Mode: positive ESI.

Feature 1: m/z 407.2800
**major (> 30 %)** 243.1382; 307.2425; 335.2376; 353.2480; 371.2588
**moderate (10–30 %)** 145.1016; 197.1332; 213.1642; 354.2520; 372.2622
Likely 3-alpha-7-beta-12-keto, CC(CCC(=O)O)C1CCC2C3C(O)CC4CC(O)CCC4(C)C3CC(=O)C12C (C24H38O5, [M+H]+). Likely class: Steroids and steroid derivatives. RT 4.0 min.
Candidates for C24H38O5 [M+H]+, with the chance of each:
3-alpha-7-beta-12-keto, CC(CCC(=O)O)C1CCC2C3C(O)CC4CC(O)CCC4(C)C3CC(=O)C12C, p=0.72
not listed, p=0.28
Assigned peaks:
145.1016 C11H13+
197.1332 C15H17+
213.1642 C16H21+
307.2425 C23H31+
335.2376 C24H31O+ (loss of H8O4)
353.2480 C24H33O2+ (loss of 3 H2O)
371.2588 C24H35O3+ (loss of 2 H2O)

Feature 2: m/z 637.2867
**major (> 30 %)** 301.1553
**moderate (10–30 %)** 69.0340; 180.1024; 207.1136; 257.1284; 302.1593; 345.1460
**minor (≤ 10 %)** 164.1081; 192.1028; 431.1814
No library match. Formula: undetermined. Low-mass fragments fit 164.1081 C10H14NO+, 69.0340 C4H5O+. RT 4.3 min.

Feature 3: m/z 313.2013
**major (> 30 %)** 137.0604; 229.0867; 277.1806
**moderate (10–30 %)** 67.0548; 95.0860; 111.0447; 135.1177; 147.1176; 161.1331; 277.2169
C17H29O5+; most likely C17H28O5 as [M+H]+. No structure assigned. RT 4.4 min.
Assigned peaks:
67.0548 C5H7+
95.0860 C7H11+
111.0447 C6H7O2+
135.1177 C10H15+
137.0604 C8H9O2+
147.1176 C11H15+
161.1331 C12H17+
277.1806 C17H25O3+ (loss of 2 H2O)

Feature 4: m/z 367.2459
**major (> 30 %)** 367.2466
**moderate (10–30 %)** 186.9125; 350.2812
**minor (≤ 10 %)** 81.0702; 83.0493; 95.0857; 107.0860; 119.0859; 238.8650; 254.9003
Tentative composition C19H36NaO5+. This ion alone may not settle the call. RT 4.4 min.

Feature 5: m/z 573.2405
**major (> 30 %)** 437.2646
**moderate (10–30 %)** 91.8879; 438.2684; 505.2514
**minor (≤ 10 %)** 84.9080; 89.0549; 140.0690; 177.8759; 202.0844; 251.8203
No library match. Candidate ion formulas, none certain: C31H38N2NaO5S+, score 0.14. RT 4.9 min.

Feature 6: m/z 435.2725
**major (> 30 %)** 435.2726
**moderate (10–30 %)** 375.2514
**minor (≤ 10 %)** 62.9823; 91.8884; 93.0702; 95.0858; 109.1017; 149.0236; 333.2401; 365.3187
Tentative composition C23H40NaO6+. RT 5.0 min.
Assigned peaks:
93.0702 C7H9+
95.0858 C7H11+
109.1017 C8H13+
149.0236 C8H5O3+
333.2401 C19H34NaO3+
375.2514 C21H36NaO4+ (loss of C2H4O2)
435.2726 precursor

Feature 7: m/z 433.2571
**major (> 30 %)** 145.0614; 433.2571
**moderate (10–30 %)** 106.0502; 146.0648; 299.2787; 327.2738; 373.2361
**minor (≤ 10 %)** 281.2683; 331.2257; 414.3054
Tentative composition C23H38NaO6+. This scan alone may not settle the call. RT 5.3 min.

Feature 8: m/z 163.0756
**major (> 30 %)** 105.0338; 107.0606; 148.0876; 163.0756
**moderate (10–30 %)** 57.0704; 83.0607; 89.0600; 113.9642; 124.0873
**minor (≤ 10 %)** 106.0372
The ion is C10H11O2+. RT 5.6 min.

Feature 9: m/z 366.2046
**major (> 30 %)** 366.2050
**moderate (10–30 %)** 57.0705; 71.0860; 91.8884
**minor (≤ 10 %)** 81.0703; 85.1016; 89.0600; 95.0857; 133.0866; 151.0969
Tentative composition C21H29NNaO3+. RT 5.7 min.
Assigned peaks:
57.0705 C4H9+
71.0860 C5H11+
81.0703 C6H9+
85.1016 C6H13+
95.0857 C7H11+
366.2050 precursor

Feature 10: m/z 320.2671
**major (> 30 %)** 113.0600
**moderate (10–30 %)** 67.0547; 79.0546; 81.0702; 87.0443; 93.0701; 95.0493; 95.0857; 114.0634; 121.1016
Tentative composition C21H35O2+. The selected precursor is its M+1 isotope peak. RT 6.0 min.

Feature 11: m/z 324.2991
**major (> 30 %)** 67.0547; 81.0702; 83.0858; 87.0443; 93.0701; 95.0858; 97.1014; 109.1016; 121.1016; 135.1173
Tentative composition C21H39O2+. The selected precursor is its M+1 isotope peak. RT 6.0 min.

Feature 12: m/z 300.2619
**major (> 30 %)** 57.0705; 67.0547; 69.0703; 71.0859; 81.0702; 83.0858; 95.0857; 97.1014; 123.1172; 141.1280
C18H35O3+; most likely C18H34O3 as [M+H]+. No structure assigned. Likely class: Fatty Acyls. The selected precursor is its M+1 isotope peak. RT 6.1 min.

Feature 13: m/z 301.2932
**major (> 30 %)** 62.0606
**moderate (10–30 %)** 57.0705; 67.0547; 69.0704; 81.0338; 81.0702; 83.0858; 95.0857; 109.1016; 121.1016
Tentatively Palmitoylethanolamide, CCCCCCCCCCCCCCCC(=O)NCCO or a related isomer (C18H37NO2, [M+H]+). The selected precursor is its M+1 isotope peak. RT 6.1 min.

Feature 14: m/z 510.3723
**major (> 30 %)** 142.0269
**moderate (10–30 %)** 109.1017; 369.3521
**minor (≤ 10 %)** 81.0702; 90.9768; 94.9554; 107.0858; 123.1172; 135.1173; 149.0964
Tentatively CC(C)CCCC(C)C1CCC2C3CC=C4CC(OP(=O)(O)OCCN)CCC4(C)C3CCC12C or a related isomer (C29H52NO4P, [M+H]+). Likely class: Steroids and steroid derivatives. RT 6.3 min.
Assigned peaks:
81.0702 C6H9+
107.0858 C8H11+
109.1017 C8H13+
123.1172 C9H15+
135.1173 C10H15+
142.0269 C2H9NO4P+
149.0964 C10H13O+
369.3521 C27H45+

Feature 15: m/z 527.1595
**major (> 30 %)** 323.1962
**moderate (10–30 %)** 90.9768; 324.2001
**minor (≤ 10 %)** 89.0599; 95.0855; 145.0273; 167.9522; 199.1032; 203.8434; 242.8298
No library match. Formula: undetermined. Low-mass fragments fit 95.0855 C7H11+, 89.0599 C4H9O2+. RT 6.3 min.

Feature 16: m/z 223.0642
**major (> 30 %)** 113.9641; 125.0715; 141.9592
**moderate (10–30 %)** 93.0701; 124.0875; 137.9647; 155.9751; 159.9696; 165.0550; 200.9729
Likely inorganic or metal-containing ion. RT 6.4 min.

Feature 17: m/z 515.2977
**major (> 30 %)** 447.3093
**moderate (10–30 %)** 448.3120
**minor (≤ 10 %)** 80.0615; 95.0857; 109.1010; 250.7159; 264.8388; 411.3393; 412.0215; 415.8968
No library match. Formula: undetermined. Low-mass fragments fit 109.1010 C8H13+, 95.0857 C7H11+. RT 7.0 min.

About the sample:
Organism or sample type: Homo sapiens
Instrument: Q Exactive
Study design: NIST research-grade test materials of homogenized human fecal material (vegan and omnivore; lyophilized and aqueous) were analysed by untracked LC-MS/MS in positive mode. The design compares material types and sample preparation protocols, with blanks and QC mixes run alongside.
Material: feces
Material form: aqueous
Extract: methanol-water (1:1)
Treatment: omnivore diet
Method: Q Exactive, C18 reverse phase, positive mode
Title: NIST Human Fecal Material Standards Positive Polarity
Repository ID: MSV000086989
